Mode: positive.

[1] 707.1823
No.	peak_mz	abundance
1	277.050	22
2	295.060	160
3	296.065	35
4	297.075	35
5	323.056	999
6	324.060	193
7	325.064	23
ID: Tentative composition C32H35O18+. Confidence 0.80. RT 3.0 min.
Peak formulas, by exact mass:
323.056 C18H11O6+

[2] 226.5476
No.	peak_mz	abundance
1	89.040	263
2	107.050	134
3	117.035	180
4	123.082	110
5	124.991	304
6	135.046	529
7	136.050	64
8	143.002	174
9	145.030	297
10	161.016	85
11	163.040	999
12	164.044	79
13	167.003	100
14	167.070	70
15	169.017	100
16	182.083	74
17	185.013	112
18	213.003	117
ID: Not annotated. RT 2.5 min.

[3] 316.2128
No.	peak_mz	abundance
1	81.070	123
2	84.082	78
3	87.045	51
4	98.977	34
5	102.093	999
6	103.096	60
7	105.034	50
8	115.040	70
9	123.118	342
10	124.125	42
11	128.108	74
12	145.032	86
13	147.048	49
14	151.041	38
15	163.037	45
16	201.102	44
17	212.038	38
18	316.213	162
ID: Ion C16H30NO5+, likely [M+H]+ of C16H29NO5; structure open. Confidence 0.88. RT 2.6 min.
Candidates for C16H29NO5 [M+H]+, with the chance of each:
COC(=O)CCC(=O)OCCN1C(C)(C)CC(O)CC1(C)C (11%)
CC1(C)CC(OC(=O)CCCC(=O)O)CC(C)(C)N1CCO (in silico) (3%)
COC(=O)CCC(=O)OC1CC(C)(C)N(CCO)C(C)(C)C1 (in silico) (3%)
something else (83%)
Peak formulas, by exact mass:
81.070 C6H9+
84.082 C5H10N+
87.045 C4H7O2+
102.093 C5H12NO+
105.034 C7H5O+
115.040 C5H7O3+
123.118 C9H15+
128.108 C7H14NO+
316.213 C16H30NO5+ (precursor)

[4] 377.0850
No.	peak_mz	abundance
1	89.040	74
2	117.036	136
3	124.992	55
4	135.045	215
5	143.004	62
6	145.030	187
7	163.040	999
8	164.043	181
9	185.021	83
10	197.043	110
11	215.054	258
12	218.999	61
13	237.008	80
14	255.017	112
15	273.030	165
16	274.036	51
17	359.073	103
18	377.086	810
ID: [M+Na]+ of C16H18O9; best candidate, uncertain: Chlorogenic Acid, O=C(C=Cc1ccc(O)c(O)c1)OC1CC(O)(C(=O)O)CC(O)C1O. Confidence 0.54. RT 2.5 min.
Candidates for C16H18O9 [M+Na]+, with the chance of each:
Chlorogenic Acid, O=C(C=Cc1ccc(O)c(O)c1)OC1CC(O)(C(=O)O)CC(O)C1O (54%)
Cryptochlorogenic acid, O=C(C=Cc1ccc(O)c(O)c1)OC1C(O)CC(O)(C(=O)O)CC1O (13%)
1-Caffeoylquinic acid, O=C(C=Cc1ccc(O)c(O)c1)OC1(C(=O)O)CC(O)C(O)C(O)C1 (5%)
something else (28%)
Peak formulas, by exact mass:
135.045 C8H7O2+
145.030 C9H5O2+
163.040 C9H7O3+
185.021 C9H6NaO3+
197.043 C7H10NaO5+
215.054 C7H12NaO6+
377.086 C16H18NaO9+ (precursor)

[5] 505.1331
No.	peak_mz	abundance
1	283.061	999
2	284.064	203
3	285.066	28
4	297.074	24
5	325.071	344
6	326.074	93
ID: Ion C24H25O12+, likely [M+H]+ of C24H24O12; structure open. Confidence 0.87. RT 3.3 min.
Candidates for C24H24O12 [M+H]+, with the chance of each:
O=C(O)CCc1cc(Oc2ccc3ccc(=O)oc3c2)c(OC2OC(CO)C(O)C(O)C2O)cc1O (14%)
something else (86%)
Peak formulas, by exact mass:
283.061 C16H11O5+
325.071 C18H13O6+

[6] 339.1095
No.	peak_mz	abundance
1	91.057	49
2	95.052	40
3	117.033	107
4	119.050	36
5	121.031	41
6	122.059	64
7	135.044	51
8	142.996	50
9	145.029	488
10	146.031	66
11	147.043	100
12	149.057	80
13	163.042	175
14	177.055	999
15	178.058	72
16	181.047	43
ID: Tentative composition C16H19O8+. This scan alone may not settle the call. Confidence 0.86. RT 2.6 min.
Peak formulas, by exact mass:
117.033 C8H5O+
135.044 C8H7O2+
145.029 C9H5O2+
177.055 C10H9O3+

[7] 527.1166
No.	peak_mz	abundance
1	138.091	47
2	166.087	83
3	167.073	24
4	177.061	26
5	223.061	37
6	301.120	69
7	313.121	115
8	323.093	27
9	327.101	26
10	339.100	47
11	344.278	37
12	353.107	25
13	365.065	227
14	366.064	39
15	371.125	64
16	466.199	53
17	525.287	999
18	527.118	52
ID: Tentative composition C24H24NaO12+. This scan alone may not settle the call. Some main peaks are unassigned, so the spectrum may be mixed. RT 3.3 min.

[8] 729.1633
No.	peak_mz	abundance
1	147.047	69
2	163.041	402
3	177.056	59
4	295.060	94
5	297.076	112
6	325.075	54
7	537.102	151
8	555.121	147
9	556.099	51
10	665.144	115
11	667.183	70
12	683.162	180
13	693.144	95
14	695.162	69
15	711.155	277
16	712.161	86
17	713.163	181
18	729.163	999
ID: Mass differences fit H2O to 711.155, 2 H2O to 693.144, CH2O2 to 683.162. RT 2.4 min.

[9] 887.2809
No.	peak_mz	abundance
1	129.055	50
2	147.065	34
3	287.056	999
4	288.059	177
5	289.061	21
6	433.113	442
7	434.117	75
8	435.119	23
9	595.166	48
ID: Tentatively Astrasikokioside I, CC1OC(OCC2OC(Oc3c(-c4ccc(O)cc4)oc4cc(OC5OC(C)C(O)C(O)C5O)cc(O)c4c3=O)C(OC3OC(C)C(O)C(O)C3O)C(O)C2O)C(O)C(O)C1O or a related isomer (C39H50O23, [M+H]+). Class: Flavonoids. Confidence 0.53. RT 3.0 min.
Candidates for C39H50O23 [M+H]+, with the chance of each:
Astrasikokioside I, CC1OC(OCC2OC(Oc3c(-c4ccc(O)cc4)oc4cc(OC5OC(C)C(O)C(O)C5O)cc(O)c4c3=O)C(OC3OC(C)C(O)C(O)C3O)C(O)C2O)C(O)C(O)C1O (18%)
Kaempferol 3-isorhamninoside-7-rhamnoside, CC1OC(Oc2cc(O)c3c(=O)c(OC4OC(COC5OC(C)C(OC6OC(C)C(O)C(O)C6O)C(O)C5O)C(O)C(O)C4O)c(-c4ccc(O)cc4)oc3c2)C(O)C(O)C1O (7%)
CC1OC(Oc2cc(O)c3c(=O)c(OC4OC(COC5OC(C)C(O)C(O)C5OC5OC(C)C(O)C(O)C5O)C(O)C(O)C4O)c(-c4ccc(O)cc4)oc3c2)C(O)C(O)C1O (5%)
something else (70%)
Peak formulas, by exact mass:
129.055 C6H9O3+
287.056 C15H11O6+
433.113 C21H21O10+
595.166 C27H31O15+

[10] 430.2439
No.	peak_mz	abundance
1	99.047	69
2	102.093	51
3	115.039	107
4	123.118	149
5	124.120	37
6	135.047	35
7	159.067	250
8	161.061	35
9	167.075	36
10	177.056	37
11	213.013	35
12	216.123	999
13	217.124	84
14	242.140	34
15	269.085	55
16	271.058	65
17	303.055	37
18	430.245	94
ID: [M+H]+ of C21H35NO8, probably COC(=O)CCC(=O)OCCN1C(C)(C)CC(OC(=O)CCC(=O)OC)CC1(C)C. Confidence 0.75. RT 3.5 min.
Candidates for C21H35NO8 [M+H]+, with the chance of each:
COC(=O)CCC(=O)OCCN1C(C)(C)CC(OC(=O)CCC(=O)OC)CC1(C)C (75%)
something else (25%)
Peak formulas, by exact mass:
102.093 C5H12NO+
123.118 C9H15+
159.067 C7H11O4+
216.123 C10H18NO4+
430.245 C21H36NO8+ (precursor)

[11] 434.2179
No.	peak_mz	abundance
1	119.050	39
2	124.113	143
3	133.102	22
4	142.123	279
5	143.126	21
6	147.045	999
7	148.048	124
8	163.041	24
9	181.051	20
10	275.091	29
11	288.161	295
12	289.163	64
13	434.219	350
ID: Tentatively CC1OC(Oc2ccc(C=CC(=O)OCC3CCN4CCCC34)cc2)C(O)C(O)C1O or a related isomer (C23H31NO7, [M+H]+). Confidence 0.54. RT 3.2 min.
Candidates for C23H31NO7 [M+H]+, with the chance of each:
CC1OC(Oc2ccc(C=CC(=O)OCC3CCN4CCCC34)cc2)C(O)C(O)C1O (54%)
something else (46%)
Peak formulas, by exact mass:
124.113 C8H14N+
142.123 C8H16NO+
147.045 C9H7O2+
288.161 C17H22NO3+
434.219 C23H32NO7+ (precursor)

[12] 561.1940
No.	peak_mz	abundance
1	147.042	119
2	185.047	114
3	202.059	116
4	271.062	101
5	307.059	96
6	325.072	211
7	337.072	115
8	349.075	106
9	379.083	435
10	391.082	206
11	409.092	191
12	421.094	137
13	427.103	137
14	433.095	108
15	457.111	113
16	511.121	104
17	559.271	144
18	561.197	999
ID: Ion C26H34NaO12+, likely [M+Na]+ of C26H34O12; structure open. RT 3.2 min.

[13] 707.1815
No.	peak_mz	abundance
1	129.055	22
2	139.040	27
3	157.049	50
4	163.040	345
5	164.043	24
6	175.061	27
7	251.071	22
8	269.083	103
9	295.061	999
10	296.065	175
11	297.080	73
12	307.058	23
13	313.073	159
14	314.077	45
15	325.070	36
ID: Tentative composition C32H35O18+. Confidence 0.85. RT 2.4 min.
Peak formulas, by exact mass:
163.040 C9H7O3+
269.083 C16H13O4+
295.061 C17H11O5+
313.073 C17H13O6+

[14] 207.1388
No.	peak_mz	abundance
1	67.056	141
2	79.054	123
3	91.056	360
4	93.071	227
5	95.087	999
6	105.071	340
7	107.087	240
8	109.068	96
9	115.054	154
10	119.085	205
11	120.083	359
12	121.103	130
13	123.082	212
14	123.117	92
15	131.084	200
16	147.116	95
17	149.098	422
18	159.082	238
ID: By mass alone: 123.117 C9H15+, 123.082 C8H11O+, 107.087 C8H11+, 105.071 C8H9+, 95.087 C7H11+, 93.071 C7H9+, 79.054 C6H7+. RT 3.1 min.

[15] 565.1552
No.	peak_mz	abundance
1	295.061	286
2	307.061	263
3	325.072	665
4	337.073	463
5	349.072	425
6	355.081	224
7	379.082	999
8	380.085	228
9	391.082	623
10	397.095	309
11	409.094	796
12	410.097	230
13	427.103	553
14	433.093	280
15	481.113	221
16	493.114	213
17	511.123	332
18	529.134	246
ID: The ion is C26H29O14+. RT 3.1 min.

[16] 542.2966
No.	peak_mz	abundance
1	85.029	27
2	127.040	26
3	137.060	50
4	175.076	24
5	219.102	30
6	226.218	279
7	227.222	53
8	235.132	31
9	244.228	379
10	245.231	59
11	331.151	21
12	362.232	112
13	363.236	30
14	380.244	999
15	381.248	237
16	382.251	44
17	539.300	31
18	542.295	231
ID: Mass differences fit C6H10O5 to 380.244, C6H12O6 to 362.232. RT 3.6 min.

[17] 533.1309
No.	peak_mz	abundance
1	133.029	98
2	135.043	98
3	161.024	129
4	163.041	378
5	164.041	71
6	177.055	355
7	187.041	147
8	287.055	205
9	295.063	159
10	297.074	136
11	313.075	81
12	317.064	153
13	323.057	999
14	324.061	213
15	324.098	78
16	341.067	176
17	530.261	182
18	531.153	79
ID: Ion C25H25O13+, likely [M+H]+ of C25H24O13; structure open. Confidence 0.86. RT 3.5 min.
Candidates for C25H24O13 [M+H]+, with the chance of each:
O=C(C=Cc1ccc2c(c1)OC(C(=O)O)C(c1ccc(O)c(O)c1)O2)OC1CC(O)(C(=O)O)CC(O)C1O (in silico) (19%)
O=C(O)CC1OCC(O)C(O)C1OC(=O)C1=Cc2cc(O)c(O)cc2C(c2ccc(O)c(O)c2)C1C(=O)O (3%)
something else (78%)
Peak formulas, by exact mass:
133.029 C8H5O2+
161.024 C9H5O3+
177.055 C10H9O3+
187.041 C11H7O3+
287.055 C15H11O6+
295.063 C17H11O5+
323.057 C18H11O6+
341.067 C18H13O7+

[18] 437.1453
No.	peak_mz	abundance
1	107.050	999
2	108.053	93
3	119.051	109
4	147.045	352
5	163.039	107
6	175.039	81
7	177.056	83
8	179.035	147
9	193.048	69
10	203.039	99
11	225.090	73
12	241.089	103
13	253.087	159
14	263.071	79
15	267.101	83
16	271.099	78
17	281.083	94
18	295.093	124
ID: Ion C21H25O10+, likely [M+H]+ of C21H24O10; structure open. This scan alone may not settle the call. Confidence 0.73. RT 2.9 min.
Peak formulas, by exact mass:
107.050 C7H7O+
119.051 C8H7O+
147.045 C9H7O2+
175.039 C10H7O3+
177.056 C10H9O3+
179.035 C9H7O4+
241.089 C15H13O3+
253.087 C16H13O3+
271.099 C16H15O4+

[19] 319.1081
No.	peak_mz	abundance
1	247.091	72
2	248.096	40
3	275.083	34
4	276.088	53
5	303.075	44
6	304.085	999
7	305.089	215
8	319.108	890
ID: Tentative composition C19H15N2O3+. Confidence 0.73. RT 3.0 min.
Peak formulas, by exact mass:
304.085 C18H12N2O3+•
319.108 C19H15N2O3+ (precursor)

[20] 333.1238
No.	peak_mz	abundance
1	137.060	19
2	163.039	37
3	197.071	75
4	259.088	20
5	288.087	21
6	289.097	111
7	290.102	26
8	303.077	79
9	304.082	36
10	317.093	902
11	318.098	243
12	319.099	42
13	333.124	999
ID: Ion C20H17N2O3+, likely [M+H]+ of C20H16N2O3; structure open. Confidence 0.88. RT 3.3 min.
Peak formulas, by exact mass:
163.039 C9H7O3+
197.071 C12H9N2O+
289.097 C18H13N2O2+
303.077 C18H11N2O3+
317.093 C19H13N2O3+
333.124 C20H17N2O3+ (precursor)

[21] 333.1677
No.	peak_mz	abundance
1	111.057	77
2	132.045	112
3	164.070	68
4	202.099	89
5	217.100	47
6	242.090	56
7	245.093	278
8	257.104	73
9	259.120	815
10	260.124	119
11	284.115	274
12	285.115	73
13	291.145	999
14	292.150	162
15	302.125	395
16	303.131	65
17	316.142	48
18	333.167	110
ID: Ion C15H21N6O3+, likely [M+H]+ of C15H20N6O3; structure open. RT 3.2 min.

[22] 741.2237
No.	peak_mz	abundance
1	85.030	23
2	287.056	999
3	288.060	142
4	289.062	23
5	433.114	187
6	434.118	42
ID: Tentatively CC1OC(Oc2c(-c3ccc(O)cc3)oc3cc(OC4OC(CO)C(O)C(O)C4OC4OC(C)C(O)C(O)C4O)cc(O)c3c2=O)C(O)C(O)C1O or a related isomer (C33H40O19, [M+H]+). Class: Flavonoids. Confidence 0.53. RT 3.0 min.
Candidates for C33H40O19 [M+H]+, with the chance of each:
CC1OC(Oc2cc(O)c3c(=O)c(OC4OC(C)C(O)C(O)C4OC4OC(CO)C(O)C(O)C4O)c(-c4ccc(O)cc4)oc3c2)C(O)C(O)C1O (13%)
CC1OC(Oc2cc(O)c3c(=O)c(OC4OC(C)C(OC5OC(CO)C(O)C(O)C5O)C(O)C4O)c(-c4ccc(O)cc4)oc3c2)C(O)C(O)C1O (13%)
Kaempferol-3-Glucoside-2''-Rhamnoside-7-Rhamnoside, CC1OC(Oc2cc(O)c3c(=O)c(OC4OC(CO)C(O)C(O)C4OC4OC(C)C(O)C(O)C4O)c(-c4ccc(O)cc4)oc3c2)C(O)C(O)C1O (8%)
CC1OC(Oc2c(-c3ccc(O)cc3)oc3cc(OC4OC(CO)C(O)C(O)C4OC4OC(C)C(O)C(O)C4O)cc(O)c3c2=O)C(O)C(O)C1O (8%)
something else (58%)
Peak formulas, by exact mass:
287.056 C15H11O6+
433.114 C21H21O10+

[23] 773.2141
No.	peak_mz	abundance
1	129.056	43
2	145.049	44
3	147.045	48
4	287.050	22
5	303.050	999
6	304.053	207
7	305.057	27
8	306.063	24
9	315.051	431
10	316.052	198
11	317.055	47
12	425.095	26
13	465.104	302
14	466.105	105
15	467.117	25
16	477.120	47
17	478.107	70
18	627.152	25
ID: Tentatively CC1OC(OCC2OC(Oc3cc(O)c4c(=O)c(OC5OC(CO)C(O)C(O)C5O)c(-c5ccc(O)c(O)c5)oc4c3)C(O)C(O)C2O)C(O)C(O)C1O or a related isomer (C33H40O21, [M+H]+). Class: Flavonoids. Confidence 0.53. RT 2.8 min.
Peak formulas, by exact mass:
129.056 C6H9O3+
147.045 C9H7O2+
303.050 C15H11O7+
315.051 C16H11O7+
465.104 C21H21O12+

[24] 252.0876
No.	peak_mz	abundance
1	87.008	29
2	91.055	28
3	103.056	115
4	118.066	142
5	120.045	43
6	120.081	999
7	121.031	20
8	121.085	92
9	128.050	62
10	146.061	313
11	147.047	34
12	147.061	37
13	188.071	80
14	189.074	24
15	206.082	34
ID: [M+H]+ of C12H13NO5; best candidate, uncertain: n-carboxyacetyl-d-phenylalanine, O=C(O)CC(=O)NC(Cc1ccccc1)C(=O)O. Confidence 0.51. RT 2.9 min.
Candidates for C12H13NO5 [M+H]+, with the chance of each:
n-carboxyacetyl-d-phenylalanine, O=C(O)CC(=O)NC(Cc1ccccc1)C(=O)O (51%)
something else (49%)
Peak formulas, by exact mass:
103.056 C8H7+
118.066 C8H8N+
120.045 C7H6NO+
120.081 C8H10N+
128.050 C9H6N+
146.061 C9H8NO+
188.071 C11H10NO2+

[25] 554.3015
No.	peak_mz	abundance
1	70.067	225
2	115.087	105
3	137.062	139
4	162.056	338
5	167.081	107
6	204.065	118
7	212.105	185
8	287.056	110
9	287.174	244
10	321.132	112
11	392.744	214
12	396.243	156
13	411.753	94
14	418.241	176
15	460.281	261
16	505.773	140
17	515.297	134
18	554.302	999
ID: By mass alone: 115.087 C5H11N2O+. RT 3.5 min.

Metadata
Sample origin: Ceratotherium simum simum
Instrument: maXis
Study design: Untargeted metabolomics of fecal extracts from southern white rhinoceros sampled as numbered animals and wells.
Run details: extract: methanol; method: C18 RP-UHPLC, positive mode, Bruker maXis Impact; material: feces
Dataset: SD Zoo - TheWilds - Maxis
MassIVE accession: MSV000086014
